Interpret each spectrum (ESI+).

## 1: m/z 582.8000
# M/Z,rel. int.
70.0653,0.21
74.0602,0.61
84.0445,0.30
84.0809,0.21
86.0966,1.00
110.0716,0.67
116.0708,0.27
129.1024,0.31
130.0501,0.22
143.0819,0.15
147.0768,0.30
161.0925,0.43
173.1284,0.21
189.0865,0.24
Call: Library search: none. Formula: undetermined. Low-mass fragments fit 173.1284 C8H17N2O2+, 161.0925 C6H13N2O3+, 147.0768 C5H11N2O3+, 143.0819 C6H11N2O2+, 130.0501 C5H8NO3+, 129.1024 C6H13N2O+, 116.0708 C5H10NO2+, 110.0716 C5H8N3+, 86.0966 C5H12N+, 84.0809 C5H10N+, 84.0445 C4H6NO+, 74.0602 C3H8NO+, 70.0653 C4H8N+. Possible markers: 110.0716 (histidine immonium), 86.0966 (leucine or isoleucine immonium), 84.0809 (lysine or pipecolate immonium). The spectrum may be mixed. Retention time: 353 s. Collision energy 32.

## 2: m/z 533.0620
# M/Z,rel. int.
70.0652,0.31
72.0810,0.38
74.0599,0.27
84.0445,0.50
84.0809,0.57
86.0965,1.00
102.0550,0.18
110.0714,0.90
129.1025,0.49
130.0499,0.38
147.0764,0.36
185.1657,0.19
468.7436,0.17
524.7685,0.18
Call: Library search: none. Formula: undetermined. Low-mass fragments fit 147.0764 C5H11N2O3+, 130.0499 C5H8NO3+, 129.1025 C6H13N2O+, 110.0714 C5H8N3+, 102.0550 C4H8NO2+, 86.0965 C5H12N+, 84.0809 C5H10N+, 84.0445 C4H6NO+, 74.0599 C3H8NO+, 72.0810 C4H10N+, 70.0652 C4H8N+. Possible markers: 110.0714 (histidine immonium), 86.0965 (leucine or isoleucine immonium), 84.0809 (lysine or pipecolate immonium). The spectrum may be mixed. Retention time: 352 s. Collision energy 32.

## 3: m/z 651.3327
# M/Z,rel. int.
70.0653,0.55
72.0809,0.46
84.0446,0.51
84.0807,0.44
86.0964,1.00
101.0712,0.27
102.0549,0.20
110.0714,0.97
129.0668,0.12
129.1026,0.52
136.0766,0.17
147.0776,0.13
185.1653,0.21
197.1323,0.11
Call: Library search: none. Formula: undetermined. Low-mass fragments fit 129.1026 C6H13N2O+, 110.0714 C5H8N3+, 102.0549 C4H8NO2+, 101.0712 C4H9N2O+, 86.0964 C5H12N+, 84.0807 C5H10N+, 84.0446 C4H6NO+, 72.0809 C4H10N+, 70.0653 C4H8N+. Possible markers: 110.0714 (histidine immonium), 86.0964 (leucine or isoleucine immonium), 84.0807 (lysine or pipecolate immonium). The spectrum may be mixed. Retention time: 356 s. Collision energy 32.

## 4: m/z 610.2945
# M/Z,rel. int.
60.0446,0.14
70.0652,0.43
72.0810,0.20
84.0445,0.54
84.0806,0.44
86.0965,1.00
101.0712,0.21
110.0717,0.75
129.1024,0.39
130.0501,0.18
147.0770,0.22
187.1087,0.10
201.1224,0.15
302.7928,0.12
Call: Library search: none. Candidate ion formulas, none certain: C33H44N3O6S+ 0.10. Low-mass fragments fit 147.0770 C5H11N2O3+, 130.0501 C5H8NO3+, 129.1024 C6H13N2O+, 110.0717 C5H8N3+, 101.0712 C4H9N2O+, 86.0965 C5H12N+, 84.0806 C5H10N+, 84.0445 C4H6NO+, 72.0810 C4H10N+, 70.0652 C4H8N+, 60.0446 C2H6NO+. Possible markers: 110.0717 (histidine immonium), 86.0965 (leucine or isoleucine immonium), 84.0806 (lysine or pipecolate immonium). The spectrum may be mixed. Retention time: 353 s. Collision energy 32.

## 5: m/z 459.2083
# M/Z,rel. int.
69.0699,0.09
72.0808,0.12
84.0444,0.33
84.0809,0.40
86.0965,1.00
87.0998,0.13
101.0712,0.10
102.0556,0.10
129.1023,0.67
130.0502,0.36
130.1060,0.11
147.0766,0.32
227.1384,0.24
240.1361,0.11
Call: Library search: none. Candidate ion formulas, none certain: C19H31N4O9+ 0.44. Low-mass fragments fit 147.0766 C5H11N2O3+, 130.0502 C5H8NO3+, 129.1023 C6H13N2O+, 102.0556 C4H8NO2+, 101.0712 C4H9N2O+, 86.0965 C5H12N+, 84.0809 C5H10N+, 84.0444 C4H6NO+, 72.0808 C4H10N+, 69.0699 C5H9+. Possible markers: 86.0965 (leucine or isoleucine immonium), 84.0809 (lysine or pipecolate immonium), 84.0444 (glutamate or glutamine fragment). The spectrum may be mixed. Retention time: 350 s. Collision energy 32.

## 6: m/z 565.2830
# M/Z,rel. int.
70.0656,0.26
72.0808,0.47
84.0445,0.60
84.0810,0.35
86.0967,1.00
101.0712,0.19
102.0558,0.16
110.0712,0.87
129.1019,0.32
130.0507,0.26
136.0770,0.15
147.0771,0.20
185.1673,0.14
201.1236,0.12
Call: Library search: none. Formula: undetermined. Low-mass fragments fit 147.0771 C5H11N2O3+, 110.0712 C5H8N3+, 101.0712 C4H9N2O+, 86.0967 C5H12N+, 84.0810 C5H10N+, 84.0445 C4H6NO+, 72.0808 C4H10N+, 70.0656 C4H8N+. Possible markers: 110.0712 (histidine immonium), 86.0967 (leucine or isoleucine immonium), 84.0810 (lysine or pipecolate immonium). The spectrum may be mixed. Retention time: 353 s. Collision energy 32.

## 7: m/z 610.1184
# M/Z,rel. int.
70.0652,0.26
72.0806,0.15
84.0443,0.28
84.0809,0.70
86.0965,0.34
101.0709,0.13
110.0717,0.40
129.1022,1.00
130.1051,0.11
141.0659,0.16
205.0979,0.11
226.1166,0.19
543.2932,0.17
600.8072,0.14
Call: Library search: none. Formula: undetermined. Low-mass fragments fit 141.0659 C6H9N2O2+, 129.1022 C6H13N2O+, 110.0717 C5H8N3+, 101.0709 C4H9N2O+, 86.0965 C5H12N+, 84.0809 C5H10N+, 84.0443 C4H6NO+, 72.0806 C4H10N+, 70.0652 C4H8N+. Possible markers: 110.0717 (histidine immonium), 86.0965 (leucine or isoleucine immonium), 84.0809 (lysine or pipecolate immonium). Retention time: 350 s. Collision energy 32.

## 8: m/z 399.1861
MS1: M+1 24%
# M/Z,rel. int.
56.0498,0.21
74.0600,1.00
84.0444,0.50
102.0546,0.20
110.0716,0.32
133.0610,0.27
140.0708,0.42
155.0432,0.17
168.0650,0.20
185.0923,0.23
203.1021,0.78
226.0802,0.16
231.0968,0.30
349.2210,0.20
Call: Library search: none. Formula: undetermined. Low-mass fragments fit 140.0708 C7H10NO2+, 110.0716 C5H8N3+, 102.0546 C4H8NO2+, 84.0444 C4H6NO+, 74.0600 C3H8NO+, 56.0498 C3H6N+. Possible markers: 110.0716 (histidine immonium), 84.0444 (glutamate or glutamine fragment). Retention time: 355 s. Collision energy 32.

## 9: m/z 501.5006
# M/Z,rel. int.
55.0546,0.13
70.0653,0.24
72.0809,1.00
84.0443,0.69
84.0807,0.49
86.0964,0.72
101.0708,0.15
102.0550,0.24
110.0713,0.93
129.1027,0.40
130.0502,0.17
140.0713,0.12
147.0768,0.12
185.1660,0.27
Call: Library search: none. Formula: undetermined. Low-mass fragments fit 147.0768 C5H11N2O3+, 140.0713 C7H10NO2+, 130.0502 C5H8NO3+, 129.1027 C6H13N2O+, 110.0713 C5H8N3+, 102.0550 C4H8NO2+, 101.0708 C4H9N2O+, 86.0964 C5H12N+, 84.0807 C5H10N+, 84.0443 C4H6NO+, 72.0809 C4H10N+, 70.0653 C4H8N+, 55.0546 C4H7+. Possible markers: 110.0713 (histidine immonium), 86.0964 (leucine or isoleucine immonium), 84.0807 (lysine or pipecolate immonium). The spectrum may be mixed. Retention time: 348 s. Collision energy 32.

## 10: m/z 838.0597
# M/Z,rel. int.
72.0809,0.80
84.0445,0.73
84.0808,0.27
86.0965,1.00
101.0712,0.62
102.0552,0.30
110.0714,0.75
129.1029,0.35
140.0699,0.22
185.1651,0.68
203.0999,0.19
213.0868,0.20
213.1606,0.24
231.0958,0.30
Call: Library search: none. Formula: undetermined. Low-mass fragments fit 129.1029 C6H13N2O+, 110.0714 C5H8N3+, 102.0552 C4H8NO2+, 101.0712 C4H9N2O+, 86.0965 C5H12N+, 84.0808 C5H10N+, 84.0445 C4H6NO+, 72.0809 C4H10N+. Possible markers: 110.0714 (histidine immonium), 86.0965 (leucine or isoleucine immonium), 84.0808 (lysine or pipecolate immonium). Retention time: 353 s. Collision energy 32.

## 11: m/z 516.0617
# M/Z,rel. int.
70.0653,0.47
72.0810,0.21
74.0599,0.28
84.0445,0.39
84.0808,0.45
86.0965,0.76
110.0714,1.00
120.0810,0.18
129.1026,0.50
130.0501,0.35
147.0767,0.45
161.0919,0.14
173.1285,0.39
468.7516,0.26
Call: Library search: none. Formula: undetermined. Low-mass fragments fit 173.1285 C8H17N2O2+, 161.0919 C6H13N2O3+, 147.0767 C5H11N2O3+, 130.0501 C5H8NO3+, 129.1026 C6H13N2O+, 120.0810 C8H10N+, 110.0714 C5H8N3+, 86.0965 C5H12N+, 84.0808 C5H10N+, 84.0445 C4H6NO+, 74.0599 C3H8NO+, 72.0810 C4H10N+, 70.0653 C4H8N+. Possible markers: 120.0810 (phenylalanine immonium), 110.0714 (histidine immonium), 86.0965 (leucine or isoleucine immonium). The spectrum may be mixed. Retention time: 353 s. Collision energy 32.

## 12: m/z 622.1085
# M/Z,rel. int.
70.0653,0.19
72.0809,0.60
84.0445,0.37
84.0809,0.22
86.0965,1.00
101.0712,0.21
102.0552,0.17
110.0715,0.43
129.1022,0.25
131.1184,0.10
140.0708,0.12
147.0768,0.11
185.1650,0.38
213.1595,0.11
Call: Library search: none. Formula: undetermined. Low-mass fragments fit 147.0768 C5H11N2O3+, 140.0708 C7H10NO2+, 131.1184 C6H15N2O+, 129.1022 C6H13N2O+, 110.0715 C5H8N3+, 102.0552 C4H8NO2+, 101.0712 C4H9N2O+, 86.0965 C5H12N+, 84.0809 C5H10N+, 84.0445 C4H6NO+, 72.0809 C4H10N+, 70.0653 C4H8N+. Possible markers: 110.0715 (histidine immonium), 86.0965 (leucine or isoleucine immonium), 84.0809 (lysine or pipecolate immonium). The spectrum may be mixed. Retention time: 350 s. Collision energy 32.

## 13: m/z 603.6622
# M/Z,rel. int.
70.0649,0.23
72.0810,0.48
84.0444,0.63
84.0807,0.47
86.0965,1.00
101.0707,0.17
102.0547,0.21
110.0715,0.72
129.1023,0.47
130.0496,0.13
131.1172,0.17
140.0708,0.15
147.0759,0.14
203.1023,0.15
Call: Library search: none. Formula: undetermined. Low-mass fragments fit 140.0708 C7H10NO2+, 130.0496 C5H8NO3+, 129.1023 C6H13N2O+, 110.0715 C5H8N3+, 102.0547 C4H8NO2+, 101.0707 C4H9N2O+, 86.0965 C5H12N+, 84.0807 C5H10N+, 84.0444 C4H6NO+, 72.0810 C4H10N+, 70.0649 C4H8N+. Possible markers: 110.0715 (histidine immonium), 86.0965 (leucine or isoleucine immonium), 84.0807 (lysine or pipecolate immonium). The spectrum may be mixed. Retention time: 348 s. Collision energy 32.

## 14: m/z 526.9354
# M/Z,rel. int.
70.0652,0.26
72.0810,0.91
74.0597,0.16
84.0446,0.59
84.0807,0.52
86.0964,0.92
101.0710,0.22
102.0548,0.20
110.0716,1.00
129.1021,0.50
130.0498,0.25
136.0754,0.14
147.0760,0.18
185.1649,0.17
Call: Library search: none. Formula: undetermined. Low-mass fragments fit 147.0760 C5H11N2O3+, 130.0498 C5H8NO3+, 129.1021 C6H13N2O+, 110.0716 C5H8N3+, 102.0548 C4H8NO2+, 101.0710 C4H9N2O+, 86.0964 C5H12N+, 84.0807 C5H10N+, 84.0446 C4H6NO+, 74.0597 C3H8NO+, 72.0810 C4H10N+, 70.0652 C4H8N+. Possible markers: 110.0716 (histidine immonium), 86.0964 (leucine or isoleucine immonium), 84.0807 (lysine or pipecolate immonium). The spectrum may be mixed. Retention time: 350 s. Collision energy 32.

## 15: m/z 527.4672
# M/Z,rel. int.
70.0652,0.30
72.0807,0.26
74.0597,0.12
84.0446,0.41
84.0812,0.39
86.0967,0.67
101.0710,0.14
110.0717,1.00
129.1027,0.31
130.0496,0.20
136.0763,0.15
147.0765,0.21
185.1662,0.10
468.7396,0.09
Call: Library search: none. Formula: undetermined. Low-mass fragments fit 147.0765 C5H11N2O3+, 136.0763 C8H10NO+, 130.0496 C5H8NO3+, 129.1027 C6H13N2O+, 110.0717 C5H8N3+, 101.0710 C4H9N2O+, 86.0967 C5H12N+, 84.0812 C5H10N+, 84.0446 C4H6NO+, 74.0597 C3H8NO+, 72.0807 C4H10N+, 70.0652 C4H8N+. Possible markers: 110.0717 (histidine immonium), 86.0967 (leucine or isoleucine immonium), 84.0812 (lysine or pipecolate immonium). The spectrum may be mixed. Retention time: 351 s. Collision energy 32.

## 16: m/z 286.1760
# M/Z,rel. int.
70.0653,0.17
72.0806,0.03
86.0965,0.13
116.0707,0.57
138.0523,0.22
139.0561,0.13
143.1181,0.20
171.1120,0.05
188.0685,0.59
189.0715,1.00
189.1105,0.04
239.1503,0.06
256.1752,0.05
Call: C13H24N3O4+; most likely C13H23N3O4 as [M+H]+. No structure assigned. The spectrum may be mixed. Retention time: 352 s. Collision energy 32.

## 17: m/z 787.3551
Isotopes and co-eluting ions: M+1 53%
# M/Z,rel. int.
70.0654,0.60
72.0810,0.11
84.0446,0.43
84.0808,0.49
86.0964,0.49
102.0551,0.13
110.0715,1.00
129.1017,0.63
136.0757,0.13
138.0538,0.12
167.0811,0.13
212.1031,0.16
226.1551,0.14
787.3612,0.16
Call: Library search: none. Formula: undetermined. Low-mass fragments fit 136.0757 C8H10NO+, 110.0715 C5H8N3+, 102.0551 C4H8NO2+, 86.0964 C5H12N+, 84.0808 C5H10N+, 84.0446 C4H6NO+, 72.0810 C4H10N+, 70.0654 C4H8N+. Possible markers: 110.0715 (histidine immonium), 86.0964 (leucine or isoleucine immonium), 84.0808 (lysine or pipecolate immonium). Retention time: 352 s. Collision energy 32.

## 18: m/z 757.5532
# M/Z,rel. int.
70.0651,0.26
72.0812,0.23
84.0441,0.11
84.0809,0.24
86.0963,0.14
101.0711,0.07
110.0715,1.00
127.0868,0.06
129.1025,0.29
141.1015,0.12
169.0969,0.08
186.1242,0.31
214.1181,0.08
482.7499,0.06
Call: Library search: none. Formula: undetermined. Low-mass fragments fit 129.1025 C6H13N2O+, 127.0868 C6H11N2O+, 110.0715 C5H8N3+, 101.0711 C4H9N2O+, 86.0963 C5H12N+, 84.0809 C5H10N+, 84.0441 C4H6NO+, 72.0812 C4H10N+, 70.0651 C4H8N+. Possible markers: 110.0715 (histidine immonium), 84.0809 (lysine or pipecolate immonium), 70.0651 (proline immonium). The spectrum may be mixed. Retention time: 357 s. Collision energy 32.

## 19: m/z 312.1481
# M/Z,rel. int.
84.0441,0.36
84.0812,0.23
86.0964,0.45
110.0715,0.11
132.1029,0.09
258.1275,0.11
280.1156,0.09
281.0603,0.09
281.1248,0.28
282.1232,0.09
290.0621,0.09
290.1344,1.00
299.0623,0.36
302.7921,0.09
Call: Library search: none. Formula: undetermined. Low-mass fragments fit 110.0715 C5H8N3+, 86.0964 C5H12N+, 84.0812 C5H10N+, 84.0441 C4H6NO+. Possible markers: 86.0964 (leucine or isoleucine immonium), 84.0812 (lysine or pipecolate immonium), 84.0441 (glutamate or glutamine fragment). Retention time: 357 s. Collision energy 32.

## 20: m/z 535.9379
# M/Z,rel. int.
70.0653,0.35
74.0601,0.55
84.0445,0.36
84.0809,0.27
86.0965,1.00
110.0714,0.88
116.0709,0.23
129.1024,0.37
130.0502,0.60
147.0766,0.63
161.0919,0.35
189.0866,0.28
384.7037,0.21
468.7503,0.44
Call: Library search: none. Formula: undetermined. Low-mass fragments fit 161.0919 C6H13N2O3+, 147.0766 C5H11N2O3+, 130.0502 C5H8NO3+, 129.1024 C6H13N2O+, 116.0709 C5H10NO2+, 110.0714 C5H8N3+, 86.0965 C5H12N+, 84.0809 C5H10N+, 84.0445 C4H6NO+, 74.0601 C3H8NO+, 70.0653 C4H8N+. Possible markers: 110.0714 (histidine immonium), 86.0965 (leucine or isoleucine immonium), 84.0809 (lysine or pipecolate immonium). The spectrum may be mixed. Retention time: 352 s. Collision energy 32.

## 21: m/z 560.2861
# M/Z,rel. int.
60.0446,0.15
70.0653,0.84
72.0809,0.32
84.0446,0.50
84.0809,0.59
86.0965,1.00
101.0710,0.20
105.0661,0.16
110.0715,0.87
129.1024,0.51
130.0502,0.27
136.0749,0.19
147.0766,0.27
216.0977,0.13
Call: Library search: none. Formula: undetermined. Low-mass fragments fit 147.0766 C5H11N2O3+, 130.0502 C5H8NO3+, 129.1024 C6H13N2O+, 110.0715 C5H8N3+, 105.0661 C3H9N2O2+, 101.0710 C4H9N2O+, 86.0965 C5H12N+, 84.0809 C5H10N+, 84.0446 C4H6NO+, 72.0809 C4H10N+, 70.0653 C4H8N+, 60.0446 C2H6NO+. Possible markers: 110.0715 (histidine immonium), 86.0965 (leucine or isoleucine immonium), 84.0809 (lysine or pipecolate immonium). The spectrum may be mixed. Retention time: 354 s. Collision energy 32.

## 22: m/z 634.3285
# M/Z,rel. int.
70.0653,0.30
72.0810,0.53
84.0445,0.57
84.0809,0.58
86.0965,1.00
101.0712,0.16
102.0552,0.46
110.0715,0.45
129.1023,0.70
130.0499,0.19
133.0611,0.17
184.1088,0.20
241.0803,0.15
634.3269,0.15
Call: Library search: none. Formula: undetermined. Low-mass fragments fit 130.0499 C5H8NO3+, 129.1023 C6H13N2O+, 110.0715 C5H8N3+, 102.0552 C4H8NO2+, 101.0712 C4H9N2O+, 86.0965 C5H12N+, 84.0809 C5H10N+, 84.0445 C4H6NO+, 72.0810 C4H10N+, 70.0653 C4H8N+. Possible markers: 110.0715 (histidine immonium), 86.0965 (leucine or isoleucine immonium), 84.0809 (lysine or pipecolate immonium). The spectrum may be mixed. Retention time: 350 s. Collision energy 32.

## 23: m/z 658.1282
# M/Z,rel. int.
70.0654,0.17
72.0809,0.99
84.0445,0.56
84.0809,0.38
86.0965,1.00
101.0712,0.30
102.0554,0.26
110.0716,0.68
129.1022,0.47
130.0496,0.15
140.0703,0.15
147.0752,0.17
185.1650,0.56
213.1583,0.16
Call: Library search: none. Formula: undetermined. Low-mass fragments fit 140.0703 C7H10NO2+, 130.0496 C5H8NO3+, 129.1022 C6H13N2O+, 110.0716 C5H8N3+, 102.0554 C4H8NO2+, 101.0712 C4H9N2O+, 86.0965 C5H12N+, 84.0809 C5H10N+, 84.0445 C4H6NO+, 72.0809 C4H10N+, 70.0654 C4H8N+. Possible markers: 110.0716 (histidine immonium), 86.0965 (leucine or isoleucine immonium), 84.0809 (lysine or pipecolate immonium). The spectrum may be mixed. Retention time: 350 s. Collision energy 32.

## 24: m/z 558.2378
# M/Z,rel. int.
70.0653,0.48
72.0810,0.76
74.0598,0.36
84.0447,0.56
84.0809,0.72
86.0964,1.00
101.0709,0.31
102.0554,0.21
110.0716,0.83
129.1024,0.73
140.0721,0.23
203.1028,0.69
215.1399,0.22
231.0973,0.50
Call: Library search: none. Formula: undetermined. Low-mass fragments fit 129.1024 C6H13N2O+, 110.0716 C5H8N3+, 102.0554 C4H8NO2+, 101.0709 C4H9N2O+, 86.0964 C5H12N+, 84.0809 C5H10N+, 84.0447 C4H6NO+, 74.0598 C3H8NO+, 72.0810 C4H10N+, 70.0653 C4H8N+. Possible markers: 110.0716 (histidine immonium), 86.0964 (leucine or isoleucine immonium), 84.0809 (lysine or pipecolate immonium). The spectrum may be mixed. Retention time: 351 s. Collision energy 32.

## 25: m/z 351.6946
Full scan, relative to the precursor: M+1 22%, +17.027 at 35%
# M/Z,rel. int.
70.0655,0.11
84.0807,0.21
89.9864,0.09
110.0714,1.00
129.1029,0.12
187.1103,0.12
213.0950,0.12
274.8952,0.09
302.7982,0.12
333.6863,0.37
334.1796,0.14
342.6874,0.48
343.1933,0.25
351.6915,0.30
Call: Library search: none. Formula: undetermined. Low-mass fragments fit 129.1029 C6H13N2O+, 110.0714 C5H8N3+, 84.0807 C5H10N+, 70.0655 C4H8N+. Possible markers: 110.0714 (histidine immonium), 84.0807 (lysine or pipecolate immonium). Retention time: 352 s. Collision energy 32.

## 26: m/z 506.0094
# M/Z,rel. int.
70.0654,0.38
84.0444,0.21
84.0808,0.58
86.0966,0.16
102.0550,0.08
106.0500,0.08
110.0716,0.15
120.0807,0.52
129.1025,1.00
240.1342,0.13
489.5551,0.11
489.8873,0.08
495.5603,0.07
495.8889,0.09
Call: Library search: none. Formula: undetermined. Low-mass fragments fit 129.1025 C6H13N2O+, 120.0807 C8H10N+, 110.0716 C5H8N3+, 106.0500 C3H8NO3+, 102.0550 C4H8NO2+, 86.0966 C5H12N+, 84.0808 C5H10N+, 84.0444 C4H6NO+, 70.0654 C4H8N+. Possible markers: 120.0807 (phenylalanine immonium), 110.0716 (histidine immonium), 86.0966 (leucine or isoleucine immonium). The spectrum may be mixed. Retention time: 357 s. Collision energy 32.

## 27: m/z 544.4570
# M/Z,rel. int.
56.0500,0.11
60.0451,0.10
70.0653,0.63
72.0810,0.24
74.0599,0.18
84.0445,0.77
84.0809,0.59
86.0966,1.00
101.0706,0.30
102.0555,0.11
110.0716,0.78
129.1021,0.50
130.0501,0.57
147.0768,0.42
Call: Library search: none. Formula: undetermined. Low-mass fragments fit 147.0768 C5H11N2O3+, 130.0501 C5H8NO3+, 129.1021 C6H13N2O+, 110.0716 C5H8N3+, 102.0555 C4H8NO2+, 101.0706 C4H9N2O+, 86.0966 C5H12N+, 84.0809 C5H10N+, 84.0445 C4H6NO+, 74.0599 C3H8NO+, 72.0810 C4H10N+, 70.0653 C4H8N+, 56.0500 C3H6N+. Possible markers: 110.0716 (histidine immonium), 86.0966 (leucine or isoleucine immonium), 84.0809 (lysine or pipecolate immonium). The spectrum may be mixed. Retention time: 351 s. Collision energy 32.

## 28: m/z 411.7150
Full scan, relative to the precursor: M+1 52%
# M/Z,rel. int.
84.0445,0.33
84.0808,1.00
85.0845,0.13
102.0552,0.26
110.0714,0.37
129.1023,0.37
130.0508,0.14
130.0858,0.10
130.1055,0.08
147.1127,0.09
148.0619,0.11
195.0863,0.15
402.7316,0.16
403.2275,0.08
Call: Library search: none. Formula: undetermined. Low-mass fragments fit 148.0619 C6H6N5+, 147.1127 C6H15N2O2+, 129.1023 C6H13N2O+, 110.0714 C5H8N3+, 102.0552 C4H8NO2+, 84.0808 C5H10N+, 84.0445 C4H6NO+. Possible markers: 110.0714 (histidine immonium), 84.0808 (lysine or pipecolate immonium), 84.0445 (glutamate or glutamine fragment). Retention time: 350 s. Collision energy 32.

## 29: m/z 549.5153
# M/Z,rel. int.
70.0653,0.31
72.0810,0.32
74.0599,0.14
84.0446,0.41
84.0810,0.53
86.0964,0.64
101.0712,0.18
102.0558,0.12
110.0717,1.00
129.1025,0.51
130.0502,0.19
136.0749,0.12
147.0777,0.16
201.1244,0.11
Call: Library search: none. Formula: undetermined. Low-mass fragments fit 130.0502 C5H8NO3+, 129.1025 C6H13N2O+, 110.0717 C5H8N3+, 101.0712 C4H9N2O+, 86.0964 C5H12N+, 84.0810 C5H10N+, 84.0446 C4H6NO+, 74.0599 C3H8NO+, 72.0810 C4H10N+, 70.0653 C4H8N+. Possible markers: 110.0717 (histidine immonium), 86.0964 (leucine or isoleucine immonium), 84.0810 (lysine or pipecolate immonium). Retention time: 354 s. Collision energy 32.

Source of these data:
Species: Homo sapiens
Acquired on: Thermo Q Exactive HF-X Orbitrap
Sample: clinical group: normal semen quality; material: seminal plasma; birth outcome: Live birth; seminal quality: NSQ; chromatography: Reversed phase; Acquity UPLC HSS T3 C18 (100 x 2.1mm, 1.8um)
Title: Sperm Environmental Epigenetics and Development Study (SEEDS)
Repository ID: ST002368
